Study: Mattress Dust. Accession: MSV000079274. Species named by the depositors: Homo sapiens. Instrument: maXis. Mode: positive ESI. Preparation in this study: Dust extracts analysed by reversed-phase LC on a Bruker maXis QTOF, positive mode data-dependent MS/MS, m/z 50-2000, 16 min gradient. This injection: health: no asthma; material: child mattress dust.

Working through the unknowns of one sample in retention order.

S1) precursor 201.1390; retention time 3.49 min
91.0541 6 C7H7+ benzyl/tropylium
101.9498 5
114.9539 5
116.0609 8
129.0690 6 C10H9+ (loss of C3H8N2)
130.0686 4
131.0852 80 C10H11+ (loss of C3H6N2)
132.0879 13
173.1042 7
201.1389 100 C13H17N2+ (precursor)
What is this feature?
[M+H]+ of C13H16N2, probably tetrahydrozoline, c1ccc2c(c1)CCCC2C1=NCCN1. Class: Tetralins.
Structure candidates for C13H16N2 [M+H]+, most likely first: tetrahydrozoline, c1ccc2c(c1)CCCC2C1=NCCN1 (0.89); c1cc2c(cc1CC1=NCCN1)CCC2 (0.04); not listed (0.07)

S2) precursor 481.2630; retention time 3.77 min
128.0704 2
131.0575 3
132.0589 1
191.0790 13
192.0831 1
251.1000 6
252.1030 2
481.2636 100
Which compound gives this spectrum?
The ion is C20H42NaO11+. Another ion of the same compound would help confirm this.

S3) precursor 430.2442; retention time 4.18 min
99.0410 13
102.0922 7 C5H12NO+
115.0395 11 C5H7O3+
123.1170 15 C9H15+
159.0646 38 C7H11O4+
216.1237 100 C10H18NO4+
217.1250 11
242.1391 12 C12H20NO4+
430.2439 11 C21H36NO8+ (precursor)
Best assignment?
[M+H]+ of C21H35NO8, probably COC(=O)CCC(=O)OCCN1C(C)(C)CC(OC(=O)CCC(=O)OC)CC1(C)C. Class: Carboxylic acids and derivatives.
Structure candidates for C21H35NO8 [M+H]+, most likely first: COC(=O)CCC(=O)OCCN1C(C)(C)CC(OC(=O)CCC(=O)OC)CC1(C)C (0.78); not listed (0.22)
